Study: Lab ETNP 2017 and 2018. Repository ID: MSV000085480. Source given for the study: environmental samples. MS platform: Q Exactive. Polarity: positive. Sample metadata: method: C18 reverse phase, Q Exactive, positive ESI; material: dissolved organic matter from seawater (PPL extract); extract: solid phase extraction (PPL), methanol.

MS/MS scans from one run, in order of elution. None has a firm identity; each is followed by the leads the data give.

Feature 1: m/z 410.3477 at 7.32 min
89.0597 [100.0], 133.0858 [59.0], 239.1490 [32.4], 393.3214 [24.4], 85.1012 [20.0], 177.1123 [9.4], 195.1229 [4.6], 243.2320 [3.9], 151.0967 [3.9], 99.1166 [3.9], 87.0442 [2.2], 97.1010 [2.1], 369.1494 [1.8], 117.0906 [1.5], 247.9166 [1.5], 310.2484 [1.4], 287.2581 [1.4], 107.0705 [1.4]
[M+NH4]+ of C21H44O6; a weak lead is 2-[2-[2-[2-(2-undecoxyethoxy)ethoxy]ethoxy]ethoxy]ethanol, CCCCCCCCCCCOCCOCCOCCOCCOCCO or something close to it. Class: Organooxygen compounds. (p = 0.66).
Candidates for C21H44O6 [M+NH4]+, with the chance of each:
- 0.66 2-[2-[2-[2-(2-undecoxyethoxy)ethoxy]ethoxy]ethoxy]ethanol, CCCCCCCCCCCOCCOCCOCCOCCOCCO
- 0.05 CC(C)CCCCCCCCOCCOCCOCCOCCOCCO
- 0.29 other
Fragment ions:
- m/z 393.3214 C21H45O6+
- m/z 239.1490 C10H23O6+
- m/z 195.1229 C8H19O5+
- m/z 85.1012 C6H13+

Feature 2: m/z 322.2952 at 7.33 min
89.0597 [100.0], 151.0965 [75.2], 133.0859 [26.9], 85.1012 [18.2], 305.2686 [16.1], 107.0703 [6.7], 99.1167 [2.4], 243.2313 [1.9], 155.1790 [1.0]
[M+NH4]+ of C17H36O4; a weak lead is 2-[2-(2-undecoxyethoxy)ethoxy]ethanol, CCCCCCCCCCCOCCOCCOCCO or something close to it. Class: Organooxygen compounds. (p = 0.69).
Candidates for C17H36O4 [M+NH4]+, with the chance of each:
- 0.69 2-[2-(2-undecoxyethoxy)ethoxy]ethanol, CCCCCCCCCCCOCCOCCOCCO
- 0.07 2-[2-[2-(9-methyldecoxy)ethoxy]ethoxy]ethanol, CC(C)CCCCCCCCOCCOCCOCCO
- 0.24 other
Fragment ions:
- m/z 305.2686 C17H37O4+
- m/z 151.0965 C6H15O4+
- m/z 107.0703 C4H11O3+
- m/z 85.1012 C6H13+

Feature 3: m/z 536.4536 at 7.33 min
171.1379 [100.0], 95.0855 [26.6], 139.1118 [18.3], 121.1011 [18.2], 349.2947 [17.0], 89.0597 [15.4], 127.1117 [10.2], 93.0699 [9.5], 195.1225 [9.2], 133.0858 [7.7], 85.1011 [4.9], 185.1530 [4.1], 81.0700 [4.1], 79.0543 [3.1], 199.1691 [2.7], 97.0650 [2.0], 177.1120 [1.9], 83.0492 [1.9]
By mass alone: 171.1379 C10H19O2+, 139.1118 C9H15O+, 133.0858 C6H13O3+, 127.1117 C8H15O+, 121.1011 C9H13+, 95.0855 C7H11+, 93.0699 C7H9+, 89.0597 C4H9O2+. Candidate ion formulas, none certain: C29H62NO7+ (100% of fragment height).

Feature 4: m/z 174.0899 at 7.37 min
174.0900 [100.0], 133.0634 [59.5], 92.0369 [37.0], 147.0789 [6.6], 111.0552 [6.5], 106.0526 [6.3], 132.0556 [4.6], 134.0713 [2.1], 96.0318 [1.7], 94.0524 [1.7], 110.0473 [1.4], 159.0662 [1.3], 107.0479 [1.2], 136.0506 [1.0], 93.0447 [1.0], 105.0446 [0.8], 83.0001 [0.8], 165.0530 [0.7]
Precursor loses HCN to 147.0789. By mass alone: 132.0556 C7H6N3+.

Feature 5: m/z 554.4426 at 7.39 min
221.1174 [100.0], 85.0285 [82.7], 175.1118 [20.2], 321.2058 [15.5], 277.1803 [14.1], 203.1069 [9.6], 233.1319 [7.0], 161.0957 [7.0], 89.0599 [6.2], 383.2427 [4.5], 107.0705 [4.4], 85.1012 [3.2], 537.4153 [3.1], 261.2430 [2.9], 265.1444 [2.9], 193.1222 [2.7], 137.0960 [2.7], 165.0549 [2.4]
Ion C32H60NO6+, likely [M+NH4]+ of C32H56O6; structure open. (p = 0.75).
Fragment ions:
- m/z 383.2427 C21H35O6+
- m/z 277.1803 C17H25O3+
- m/z 233.1319 C18H17+
- m/z 221.1174 C13H17O3+
- m/z 203.1069 C13H15O2+
- m/z 175.1118 C12H15O+
- m/z 161.0957 C11H13O+
- m/z 107.0705 C4H11O3+
- m/z 85.0285 C4H5O2+

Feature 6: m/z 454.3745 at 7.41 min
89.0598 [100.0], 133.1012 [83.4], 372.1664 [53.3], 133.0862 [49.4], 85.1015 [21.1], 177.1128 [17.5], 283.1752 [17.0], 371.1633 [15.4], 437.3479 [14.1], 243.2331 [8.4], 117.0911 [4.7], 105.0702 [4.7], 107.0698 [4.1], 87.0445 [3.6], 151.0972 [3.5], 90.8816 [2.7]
[M+NH4]+ of C23H48O7; a weak lead is CCCCCCCCCCCOCCOCCOCCOCCOCCOCCO or something close to it. Class: Organooxygen compounds. A better scan would help confirm this. (p = 0.61).
Candidates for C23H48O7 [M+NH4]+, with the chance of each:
- 0.61 CCCCCCCCCCCOCCOCCOCCOCCOCCOCCO
- 0.39 other
Fragment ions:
- m/z 437.3479 C23H49O7+
- m/z 283.1752 C12H27O7+
- m/z 177.1128 C8H17O4+
- m/z 133.1012 C10H13+
- m/z 133.0862 C6H13O3+
- m/z 117.0911 C6H13O2+
- m/z 107.0698 C4H11O3+
- m/z 105.0702 C8H9+
- m/z 89.0598 C4H9O2+
- m/z 85.1015 C6H13+

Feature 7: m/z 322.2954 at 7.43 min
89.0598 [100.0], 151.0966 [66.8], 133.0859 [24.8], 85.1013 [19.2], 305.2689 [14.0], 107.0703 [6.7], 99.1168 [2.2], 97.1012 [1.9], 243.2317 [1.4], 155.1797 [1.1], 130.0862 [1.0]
[M+NH4]+ of C17H36O4; a weak lead is 2-[2-(2-undecoxyethoxy)ethoxy]ethanol, CCCCCCCCCCCOCCOCCOCCO or something close to it. (p = 0.69).
Candidates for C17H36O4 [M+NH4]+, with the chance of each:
- 0.69 2-[2-(2-undecoxyethoxy)ethoxy]ethanol, CCCCCCCCCCCOCCOCCOCCO
- 0.07 2-[2-[2-(9-methyldecoxy)ethoxy]ethoxy]ethanol, CC(C)CCCCCCCCOCCOCCOCCO
- 0.24 other
Fragment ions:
- m/z 305.2689 C17H37O4+
- m/z 151.0966 C6H15O4+
- m/z 107.0703 C4H11O3+
- m/z 85.1013 C6H13+

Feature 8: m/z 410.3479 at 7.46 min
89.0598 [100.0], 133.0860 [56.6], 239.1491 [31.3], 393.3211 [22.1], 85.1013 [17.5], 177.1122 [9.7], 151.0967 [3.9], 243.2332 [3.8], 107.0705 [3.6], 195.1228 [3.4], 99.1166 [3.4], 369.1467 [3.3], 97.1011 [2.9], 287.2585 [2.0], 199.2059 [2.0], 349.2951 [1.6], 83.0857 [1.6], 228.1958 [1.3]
[M+NH4]+ of C21H44O6; a weak lead is 2-[2-[2-[2-(2-undecoxyethoxy)ethoxy]ethoxy]ethoxy]ethanol, CCCCCCCCCCCOCCOCCOCCOCCOCCO or something close to it. Class: Organooxygen compounds. (p = 0.66).
Candidates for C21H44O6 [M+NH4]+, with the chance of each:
- 0.66 2-[2-[2-[2-(2-undecoxyethoxy)ethoxy]ethoxy]ethoxy]ethanol, CCCCCCCCCCCOCCOCCOCCOCCOCCO
- 0.05 CC(C)CCCCCCCCOCCOCCOCCOCCOCCO
- 0.29 other
Fragment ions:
- m/z 393.3211 C21H45O6+
- m/z 239.1491 C10H23O6+
- m/z 85.1013 C6H13+

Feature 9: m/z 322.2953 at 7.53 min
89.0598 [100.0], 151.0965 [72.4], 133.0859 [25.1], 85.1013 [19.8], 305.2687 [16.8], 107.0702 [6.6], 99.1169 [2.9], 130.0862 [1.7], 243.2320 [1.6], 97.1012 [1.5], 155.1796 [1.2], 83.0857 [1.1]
[M+NH4]+ of C17H36O4; a weak lead is 2-[2-(2-undecoxyethoxy)ethoxy]ethanol, CCCCCCCCCCCOCCOCCOCCO or something close to it. Class: Organooxygen compounds. (p = 0.69).
Candidates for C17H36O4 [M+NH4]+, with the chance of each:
- 0.69 2-[2-(2-undecoxyethoxy)ethoxy]ethanol, CCCCCCCCCCCOCCOCCOCCO
- 0.07 2-[2-[2-(9-methyldecoxy)ethoxy]ethoxy]ethanol, CC(C)CCCCCCCCOCCOCCOCCO
- 0.24 other
Fragment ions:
- m/z 305.2687 C17H37O4+
- m/z 151.0965 C6H15O4+
- m/z 107.0702 C4H11O3+
- m/z 85.1013 C6H13+

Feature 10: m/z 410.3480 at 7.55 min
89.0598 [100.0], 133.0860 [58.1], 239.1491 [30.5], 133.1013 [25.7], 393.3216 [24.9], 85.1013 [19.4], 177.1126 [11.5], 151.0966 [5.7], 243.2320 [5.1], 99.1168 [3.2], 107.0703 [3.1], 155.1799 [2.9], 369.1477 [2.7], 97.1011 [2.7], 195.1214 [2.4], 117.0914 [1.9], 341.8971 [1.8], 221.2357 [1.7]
[M+NH4]+ of C21H44O6; a weak lead is 2-[2-[2-[2-(2-undecoxyethoxy)ethoxy]ethoxy]ethoxy]ethanol, CCCCCCCCCCCOCCOCCOCCOCCOCCO or something close to it. (p = 0.66).
Candidates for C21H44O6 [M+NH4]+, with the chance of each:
- 0.66 2-[2-[2-[2-(2-undecoxyethoxy)ethoxy]ethoxy]ethoxy]ethanol, CCCCCCCCCCCOCCOCCOCCOCCOCCO
- 0.05 CC(C)CCCCCCCCOCCOCCOCCOCCOCCO
- 0.29 other
Fragment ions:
- m/z 393.3216 C21H45O6+
- m/z 239.1491 C10H23O6+
- m/z 151.0966 C6H15O4+
- m/z 133.1013 C10H13+
- m/z 85.1013 C6H13+

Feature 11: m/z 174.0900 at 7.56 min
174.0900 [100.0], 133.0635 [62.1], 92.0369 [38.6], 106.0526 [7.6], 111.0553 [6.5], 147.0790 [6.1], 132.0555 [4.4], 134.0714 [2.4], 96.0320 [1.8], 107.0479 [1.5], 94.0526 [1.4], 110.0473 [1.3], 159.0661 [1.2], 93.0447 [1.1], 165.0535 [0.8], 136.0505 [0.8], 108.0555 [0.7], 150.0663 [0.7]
By mass alone: 132.0555 C7H6N3+.

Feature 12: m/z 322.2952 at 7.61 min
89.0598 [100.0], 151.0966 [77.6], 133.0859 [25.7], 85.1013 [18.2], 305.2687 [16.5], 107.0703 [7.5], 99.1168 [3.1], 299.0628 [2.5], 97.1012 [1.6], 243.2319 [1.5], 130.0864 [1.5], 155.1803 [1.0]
[M+NH4]+ of C17H36O4; a weak lead is 2-[2-(2-undecoxyethoxy)ethoxy]ethanol, CCCCCCCCCCCOCCOCCOCCO or something close to it. (p = 0.69).
Candidates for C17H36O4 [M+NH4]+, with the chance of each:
- 0.69 2-[2-(2-undecoxyethoxy)ethoxy]ethanol, CCCCCCCCCCCOCCOCCOCCO
- 0.07 2-[2-[2-(9-methyldecoxy)ethoxy]ethoxy]ethanol, CC(C)CCCCCCCCOCCOCCOCCO
- 0.24 other
Fragment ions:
- m/z 305.2687 C17H37O4+
- m/z 151.0966 C6H15O4+
- m/z 107.0703 C4H11O3+
- m/z 85.1013 C6H13+

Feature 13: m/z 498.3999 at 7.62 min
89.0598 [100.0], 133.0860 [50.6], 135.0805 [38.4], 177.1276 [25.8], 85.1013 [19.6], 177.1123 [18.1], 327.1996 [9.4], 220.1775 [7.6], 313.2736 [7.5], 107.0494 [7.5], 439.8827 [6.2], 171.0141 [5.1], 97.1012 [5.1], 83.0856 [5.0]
Ion C25H56NO8+, likely [M+NH4]+ of C25H52O8; structure open. (p = 0.74).
Fragment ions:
- m/z 177.1276 C12H17O+
- m/z 177.1123 C8H17O4+
- m/z 171.0141 C3H7O8+
- m/z 135.0805 C9H11O+
- m/z 133.0860 C6H13O3+
- m/z 107.0494 C7H7O+
- m/z 97.1012 C7H13+
- m/z 89.0598 C4H9O2+
- m/z 85.1013 C6H13+
- m/z 83.0856 C6H11+

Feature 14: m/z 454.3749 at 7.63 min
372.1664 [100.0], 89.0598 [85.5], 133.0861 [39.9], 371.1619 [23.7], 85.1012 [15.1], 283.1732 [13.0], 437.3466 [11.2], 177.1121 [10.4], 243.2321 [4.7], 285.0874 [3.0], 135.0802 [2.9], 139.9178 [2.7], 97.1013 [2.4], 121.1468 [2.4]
Ion formula C23H52NO7+; adduct and structure open. Class: Organooxygen compounds. (p = 0.99).
Fragment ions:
- m/z 437.3466 C23H49O7+
- m/z 243.2321 C15H31O2+
- m/z 177.1121 C8H17O4+
- m/z 133.0861 C6H13O3+
- m/z 89.0598 C4H9O2+
- m/z 85.1012 C6H13+

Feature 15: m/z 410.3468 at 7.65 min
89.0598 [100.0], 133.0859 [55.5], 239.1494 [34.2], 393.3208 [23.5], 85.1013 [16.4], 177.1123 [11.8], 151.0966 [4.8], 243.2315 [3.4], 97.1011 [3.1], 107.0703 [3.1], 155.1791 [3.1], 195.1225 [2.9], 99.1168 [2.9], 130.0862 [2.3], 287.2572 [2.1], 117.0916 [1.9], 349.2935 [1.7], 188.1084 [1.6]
[M+NH4]+ of C21H44O6; a weak lead is 2-[2-[2-[2-(2-undecoxyethoxy)ethoxy]ethoxy]ethoxy]ethanol, CCCCCCCCCCCOCCOCCOCCOCCOCCO or something close to it. Class: Organooxygen compounds. (p = 0.66).
Candidates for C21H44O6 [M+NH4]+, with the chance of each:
- 0.66 2-[2-[2-[2-(2-undecoxyethoxy)ethoxy]ethoxy]ethoxy]ethanol, CCCCCCCCCCCOCCOCCOCCOCCOCCO
- 0.05 CC(C)CCCCCCCCOCCOCCOCCOCCOCCO
- 0.29 other
Fragment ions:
- m/z 393.3208 C21H45O6+
- m/z 239.1494 C10H23O6+
- m/z 151.0966 C6H15O4+
- m/z 85.1013 C6H13+

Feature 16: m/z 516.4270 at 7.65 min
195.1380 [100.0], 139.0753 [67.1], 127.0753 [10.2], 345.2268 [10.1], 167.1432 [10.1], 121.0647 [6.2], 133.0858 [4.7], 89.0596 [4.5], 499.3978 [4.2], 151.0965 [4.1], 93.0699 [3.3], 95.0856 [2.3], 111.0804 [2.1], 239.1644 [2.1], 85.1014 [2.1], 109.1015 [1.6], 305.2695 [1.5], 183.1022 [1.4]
Candidate ion formulas, none certain: C29H58NO6+ (100% of fragment height). Top candidate: [M+NH4]+ of C29H54O6. If C29H58NO6+: fragment formulas: 499.3978 C29H55O6+, 345.2268 C18H33O6+, 195.1380 C12H19O2+, 167.1432 C11H19O+, 151.0965 C6H15O4+, 139.0753 C8H11O2+, 127.0753 C7H11O2+, 121.0647 C8H9O+.

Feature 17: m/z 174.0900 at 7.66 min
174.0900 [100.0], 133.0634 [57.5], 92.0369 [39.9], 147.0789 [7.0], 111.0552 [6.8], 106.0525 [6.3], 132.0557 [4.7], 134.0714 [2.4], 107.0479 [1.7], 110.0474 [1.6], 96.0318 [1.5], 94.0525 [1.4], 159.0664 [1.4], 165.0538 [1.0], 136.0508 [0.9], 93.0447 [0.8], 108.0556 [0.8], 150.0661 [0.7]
Precursor loses HCN to 147.0789. By mass alone: 132.0557 C7H6N3+.

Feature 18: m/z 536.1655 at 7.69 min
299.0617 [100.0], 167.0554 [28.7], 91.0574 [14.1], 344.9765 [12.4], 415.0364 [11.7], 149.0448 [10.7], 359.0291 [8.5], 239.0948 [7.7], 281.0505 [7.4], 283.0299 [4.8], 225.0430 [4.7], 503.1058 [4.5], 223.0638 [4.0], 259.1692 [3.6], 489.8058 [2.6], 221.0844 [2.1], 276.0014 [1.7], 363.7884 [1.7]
Reads as siloxane background ion. (p = 0.95)

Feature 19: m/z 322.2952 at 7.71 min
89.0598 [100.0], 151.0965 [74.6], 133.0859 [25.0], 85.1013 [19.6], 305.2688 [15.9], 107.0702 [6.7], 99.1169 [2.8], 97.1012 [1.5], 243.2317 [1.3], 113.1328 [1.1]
[M+NH4]+ of C17H36O4; a weak lead is 2-[2-(2-undecoxyethoxy)ethoxy]ethanol, CCCCCCCCCCCOCCOCCOCCO or something close to it. (p = 0.69).
Candidates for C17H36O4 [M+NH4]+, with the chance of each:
- 0.69 2-[2-(2-undecoxyethoxy)ethoxy]ethanol, CCCCCCCCCCCOCCOCCOCCO
- 0.07 2-[2-[2-(9-methyldecoxy)ethoxy]ethoxy]ethanol, CC(C)CCCCCCCCOCCOCCOCCO
- 0.24 other
Fragment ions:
- m/z 305.2688 C17H37O4+
- m/z 151.0965 C6H15O4+
- m/z 107.0702 C4H11O3+
- m/z 85.1013 C6H13+

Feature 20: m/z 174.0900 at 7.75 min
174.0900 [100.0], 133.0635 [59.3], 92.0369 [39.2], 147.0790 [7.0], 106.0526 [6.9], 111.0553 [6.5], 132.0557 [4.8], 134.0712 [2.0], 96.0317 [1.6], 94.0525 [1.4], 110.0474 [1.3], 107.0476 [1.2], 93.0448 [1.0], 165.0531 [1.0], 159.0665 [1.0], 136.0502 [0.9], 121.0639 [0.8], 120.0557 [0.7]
Precursor loses HCN to 147.0790. By mass alone: 132.0557 C7H6N3+.

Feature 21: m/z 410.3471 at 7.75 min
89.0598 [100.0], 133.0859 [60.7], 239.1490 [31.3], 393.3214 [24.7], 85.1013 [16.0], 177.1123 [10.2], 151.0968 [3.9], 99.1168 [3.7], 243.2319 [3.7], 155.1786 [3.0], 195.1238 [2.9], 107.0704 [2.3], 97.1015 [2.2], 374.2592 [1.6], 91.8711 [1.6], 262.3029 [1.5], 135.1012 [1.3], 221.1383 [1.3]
[M+NH4]+ of C21H44O6; a weak lead is 2-[2-[2-[2-(2-undecoxyethoxy)ethoxy]ethoxy]ethoxy]ethanol, CCCCCCCCCCCOCCOCCOCCOCCOCCO or something close to it. Class: Organooxygen compounds. (p = 0.66).
Candidates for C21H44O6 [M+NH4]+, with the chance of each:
- 0.66 2-[2-[2-[2-(2-undecoxyethoxy)ethoxy]ethoxy]ethoxy]ethanol, CCCCCCCCCCCOCCOCCOCCOCCOCCO
- 0.05 CC(C)CCCCCCCCOCCOCCOCCOCCOCCO
- 0.29 other
Fragment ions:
- m/z 393.3214 C21H45O6+
- m/z 239.1490 C10H23O6+
- m/z 85.1013 C6H13+

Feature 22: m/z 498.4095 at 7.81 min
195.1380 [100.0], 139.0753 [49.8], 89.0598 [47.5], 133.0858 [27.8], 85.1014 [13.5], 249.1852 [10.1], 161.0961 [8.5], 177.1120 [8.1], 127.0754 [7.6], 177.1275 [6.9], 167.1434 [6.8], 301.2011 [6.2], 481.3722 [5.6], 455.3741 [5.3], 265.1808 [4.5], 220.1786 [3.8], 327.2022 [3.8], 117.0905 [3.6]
By mass alone: 167.1434 C11H19O+, 133.0858 C6H13O3+, 127.0754 C7H11O2+, 89.0598 C4H9O2+, 85.1014 C6H13+.

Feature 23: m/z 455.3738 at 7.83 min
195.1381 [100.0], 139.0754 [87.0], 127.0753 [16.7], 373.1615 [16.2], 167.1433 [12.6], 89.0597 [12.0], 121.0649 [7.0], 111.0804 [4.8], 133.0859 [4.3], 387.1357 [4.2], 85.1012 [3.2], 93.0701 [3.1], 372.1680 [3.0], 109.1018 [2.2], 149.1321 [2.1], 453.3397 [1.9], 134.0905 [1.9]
Candidate ion formulas, none certain: C27H51O5+ (81% of fragment height). Top candidate: [M+H]+ of C27H50O5. If C27H51O5+: fragments: 195.1381 C12H19O2+, 167.1433 C11H19O+, 139.0754 C8H11O2+, 127.0753 C7H11O2+, 121.0649 C8H9O+, 111.0804 C7H11O+.

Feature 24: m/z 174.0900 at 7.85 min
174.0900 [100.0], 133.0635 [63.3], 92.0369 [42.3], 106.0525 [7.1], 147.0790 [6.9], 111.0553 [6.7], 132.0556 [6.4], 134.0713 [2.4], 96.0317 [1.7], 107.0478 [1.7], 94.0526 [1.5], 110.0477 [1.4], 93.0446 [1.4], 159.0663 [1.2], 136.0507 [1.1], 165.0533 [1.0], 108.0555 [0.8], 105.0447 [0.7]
Precursor loses HCN to 147.0790. By mass alone: 132.0556 C7H6N3+.

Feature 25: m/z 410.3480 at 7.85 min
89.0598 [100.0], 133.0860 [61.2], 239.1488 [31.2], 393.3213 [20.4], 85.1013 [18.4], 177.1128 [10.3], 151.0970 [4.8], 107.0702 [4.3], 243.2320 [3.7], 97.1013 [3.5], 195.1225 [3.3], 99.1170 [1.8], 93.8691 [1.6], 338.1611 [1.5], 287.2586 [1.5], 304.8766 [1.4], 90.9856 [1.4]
[M+NH4]+ of C21H44O6; a weak lead is 2-[2-[2-[2-(2-undecoxyethoxy)ethoxy]ethoxy]ethoxy]ethanol, CCCCCCCCCCCOCCOCCOCCOCCOCCO or something close to it. Class: Organooxygen compounds. (p = 0.66).
Candidates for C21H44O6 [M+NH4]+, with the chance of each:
- 0.66 2-[2-[2-[2-(2-undecoxyethoxy)ethoxy]ethoxy]ethoxy]ethanol, CCCCCCCCCCCOCCOCCOCCOCCOCCO
- 0.05 CC(C)CCCCCCCCOCCOCCOCCOCCOCCO
- 0.29 other
Fragment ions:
- m/z 393.3213 C21H45O6+
- m/z 239.1488 C10H23O6+
- m/z 151.0970 C6H15O4+
- m/z 107.0702 C4H11O3+
- m/z 85.1013 C6H13+
